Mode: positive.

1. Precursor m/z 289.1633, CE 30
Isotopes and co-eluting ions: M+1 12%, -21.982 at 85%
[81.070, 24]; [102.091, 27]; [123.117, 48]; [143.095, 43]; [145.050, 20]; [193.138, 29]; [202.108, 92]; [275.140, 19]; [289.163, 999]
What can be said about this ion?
The ion is C12H26NaO6+. Another ion of the same compound would help confirm this. It comes off at 224 s.

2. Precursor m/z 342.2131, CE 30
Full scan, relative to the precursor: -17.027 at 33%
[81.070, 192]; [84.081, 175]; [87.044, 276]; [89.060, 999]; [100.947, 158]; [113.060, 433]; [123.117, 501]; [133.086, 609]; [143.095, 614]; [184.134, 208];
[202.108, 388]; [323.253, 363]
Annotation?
Tentative composition C14H32NO8+. The call may need more than this one scan. It comes off at 224 s.

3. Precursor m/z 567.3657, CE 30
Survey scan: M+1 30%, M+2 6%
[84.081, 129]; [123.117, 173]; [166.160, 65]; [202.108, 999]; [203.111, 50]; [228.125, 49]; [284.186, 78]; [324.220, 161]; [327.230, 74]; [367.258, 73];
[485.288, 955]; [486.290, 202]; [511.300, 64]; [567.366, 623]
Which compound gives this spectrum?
Fragments: 485.288 C24H41N2O8+, 202.108 C9H16NO4+. C30H51N2O8+; most likely C30H50N2O8 as [M+H]+. No structure assigned. It comes off at 225 s.

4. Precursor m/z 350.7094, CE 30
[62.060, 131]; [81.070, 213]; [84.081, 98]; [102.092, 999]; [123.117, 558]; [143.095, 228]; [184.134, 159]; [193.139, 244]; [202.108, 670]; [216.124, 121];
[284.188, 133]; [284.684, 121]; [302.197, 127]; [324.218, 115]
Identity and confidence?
Low-mass fragments fit 123.117 C9H15+, 102.092 C5H12NO+, 84.081 C5H10N+, 81.070 C6H9+, 62.060 C2H8NO+. The spectrum may be mixed. It comes off at 224 s.

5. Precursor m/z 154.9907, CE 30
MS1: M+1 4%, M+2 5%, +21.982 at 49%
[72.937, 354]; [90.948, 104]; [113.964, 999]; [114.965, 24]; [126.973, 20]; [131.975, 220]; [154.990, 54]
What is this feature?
Reads as inorganic or metal-containing ion. It comes off at 226 s.

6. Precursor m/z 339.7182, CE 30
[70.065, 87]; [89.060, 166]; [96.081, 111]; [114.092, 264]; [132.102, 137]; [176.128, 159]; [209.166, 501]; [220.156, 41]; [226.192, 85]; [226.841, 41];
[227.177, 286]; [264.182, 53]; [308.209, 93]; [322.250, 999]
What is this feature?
Low-mass fragments fit 132.102 C6H14NO2+, 114.092 C6H12NO+, 96.081 C6H10N+, 89.060 C4H9O2+, 70.065 C4H8N+. Commonly read as 89.060 (polyethylene glycol unit), though other structures fit. The spectrum may be mixed. It comes off at 223 s.

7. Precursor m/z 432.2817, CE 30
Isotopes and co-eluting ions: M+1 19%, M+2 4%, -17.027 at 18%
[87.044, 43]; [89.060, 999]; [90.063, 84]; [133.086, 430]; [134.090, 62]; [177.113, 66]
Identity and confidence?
Peaks explained: 177.113 C8H17O4+, 133.086 C6H13O3+, 89.060 C4H9O2+, 87.044 C4H7O2+. Likely Nonaethylene glycol, OCCOCCOCCOCCOCCOCCOCCOCCOCCO (C18H38O10, [M+NH4]+). Class: Organooxygen compounds. It comes off at 223 s.
Ranked candidates for C18H38O10 [M+NH4]+: Nonaethylene glycol, OCCOCCOCCOCCOCCOCCOCCOCCOCCO, p=0.86 | something else, p=0.14

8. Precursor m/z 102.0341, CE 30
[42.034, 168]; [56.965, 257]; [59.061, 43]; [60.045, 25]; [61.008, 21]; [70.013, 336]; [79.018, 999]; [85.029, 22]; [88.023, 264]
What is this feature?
No annotation. The spectrum may be mixed. It comes off at 225 s.

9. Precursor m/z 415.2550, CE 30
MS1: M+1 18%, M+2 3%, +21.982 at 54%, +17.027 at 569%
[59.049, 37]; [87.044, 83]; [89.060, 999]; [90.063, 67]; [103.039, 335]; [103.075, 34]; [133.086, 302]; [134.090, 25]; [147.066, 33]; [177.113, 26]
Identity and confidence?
Peaks explained: 133.086 C6H13O3+, 103.039 C4H7O3+, 89.060 C4H9O2+. Likely Nonaethylene glycol, OCCOCCOCCOCCOCCOCCOCCOCCOCCO (C18H38O10, [M+H]+). It comes off at 224 s.
Ranked candidates for C18H38O10 [M+H]+: Nonaethylene glycol, OCCOCCOCCOCCOCCOCCOCCOCCOCCO, p=0.81 | something else, p=0.19

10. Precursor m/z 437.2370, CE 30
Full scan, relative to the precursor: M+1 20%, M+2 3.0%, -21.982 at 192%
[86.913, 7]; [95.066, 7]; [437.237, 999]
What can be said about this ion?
The ion is C18H38NaO10+. Another ion of the same compound would help confirm this. It comes off at 223 s.

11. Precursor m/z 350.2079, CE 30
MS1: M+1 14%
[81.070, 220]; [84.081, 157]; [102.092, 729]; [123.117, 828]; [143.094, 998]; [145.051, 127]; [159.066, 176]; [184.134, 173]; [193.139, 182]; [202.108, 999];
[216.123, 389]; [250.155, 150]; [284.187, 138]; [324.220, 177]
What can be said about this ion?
Low-mass fragments fit 159.066 C7H11O4+, 123.117 C9H15+, 102.092 C5H12NO+, 84.081 C5H10N+, 81.070 C6H9+. Commonly read as 84.081 (lysine or pipecolate immonium), though other structures fit. Ranked ion formulas (unconfirmed): C18H28N3O4+ (score 0.13, explains 72%). It comes off at 225 s.

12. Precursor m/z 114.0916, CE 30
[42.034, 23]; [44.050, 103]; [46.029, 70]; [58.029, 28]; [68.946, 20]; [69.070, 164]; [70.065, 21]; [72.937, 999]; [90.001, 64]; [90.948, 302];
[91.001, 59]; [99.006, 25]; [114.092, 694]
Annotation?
Main product ions: 69.070 C5H9+, 46.029 CH4NO+, 44.050 C2H6N+. C6H12NO+; most likely C6H11NO as [M+H]+. No structure assigned. The spectrum may be mixed. It comes off at 224 s.

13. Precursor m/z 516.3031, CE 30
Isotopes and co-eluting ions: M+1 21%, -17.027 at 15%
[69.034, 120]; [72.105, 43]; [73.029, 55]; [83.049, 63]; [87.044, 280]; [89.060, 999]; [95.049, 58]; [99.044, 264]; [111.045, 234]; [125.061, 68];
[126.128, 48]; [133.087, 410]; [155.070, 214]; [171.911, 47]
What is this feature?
Fragments: 133.087 C6H13O3+, 89.060 C4H9O2+, 87.044 C4H7O2+. Tentative composition C22H46NO12+. It comes off at 226 s.
Ranked candidates for C22H42O12 [M+NH4]+: OCCOCCOCCOCCOC1COC2C(OCCOCCOCCOCCO)COC12, p=0.28 | O=C(CCCCC(=O)OCCOCCOCCOCCO)OCCOCCOCCOCCO, p=0.06 | OCCOCCOCCOCCOCCOC1COC2C(OCCOCCOCCO)COC12 (in silico), p=0.03 | something else, p=0.63

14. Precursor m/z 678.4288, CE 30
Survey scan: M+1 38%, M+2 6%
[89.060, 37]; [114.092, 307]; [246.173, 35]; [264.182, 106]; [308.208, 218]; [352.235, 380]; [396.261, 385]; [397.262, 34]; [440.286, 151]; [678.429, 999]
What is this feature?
Low-mass fragments fit 114.092 C6H12NO+, 89.060 C4H9O2+. It comes off at 223 s.

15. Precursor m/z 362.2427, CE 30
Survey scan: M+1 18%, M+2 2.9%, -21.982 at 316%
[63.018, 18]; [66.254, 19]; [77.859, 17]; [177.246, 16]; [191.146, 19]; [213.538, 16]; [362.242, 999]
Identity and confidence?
Tentative composition C18H33N3NaO3+. Another ion of the same compound would help confirm this. It comes off at 222 s.

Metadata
MS platform: Thermo Orbitrap Exploris 120
Treatment: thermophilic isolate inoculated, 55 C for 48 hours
Strain: isolate FR1
Material: sterilized milk culture
Group: thermophile
Method: positive ion mode
This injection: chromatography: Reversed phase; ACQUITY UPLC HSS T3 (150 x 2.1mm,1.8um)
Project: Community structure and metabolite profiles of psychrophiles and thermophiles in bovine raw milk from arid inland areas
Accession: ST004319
